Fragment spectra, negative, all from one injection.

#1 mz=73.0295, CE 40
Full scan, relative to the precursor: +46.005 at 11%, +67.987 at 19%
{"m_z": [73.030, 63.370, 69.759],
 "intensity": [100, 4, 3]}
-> The ion is C3H5O2-. Possibly formed in the source. Observed at 730 s.

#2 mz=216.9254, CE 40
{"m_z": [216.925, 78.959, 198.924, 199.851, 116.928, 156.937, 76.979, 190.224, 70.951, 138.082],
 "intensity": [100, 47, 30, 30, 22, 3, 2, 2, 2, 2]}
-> Likely inorganic or metal-containing ion. Confidence 0.80. The spectrum may be mixed. Observed at 730 s.

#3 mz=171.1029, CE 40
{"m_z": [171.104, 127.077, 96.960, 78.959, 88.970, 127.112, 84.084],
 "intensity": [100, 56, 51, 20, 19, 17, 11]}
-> Tentative composition C9H15O3-. A better scan would help confirm this. The spectrum may be mixed. Observed at 731 s.

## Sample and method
Acquired on: Thermo Q Exactive HF-X Orbitrap
Run details: run type: pooled QC; method: negative ion data-dependent MS/MS; chromatography: HILIC; SeQuant ZIC- pHILIC (150 x 2.1mm,5um); material: Blood (serum)
Data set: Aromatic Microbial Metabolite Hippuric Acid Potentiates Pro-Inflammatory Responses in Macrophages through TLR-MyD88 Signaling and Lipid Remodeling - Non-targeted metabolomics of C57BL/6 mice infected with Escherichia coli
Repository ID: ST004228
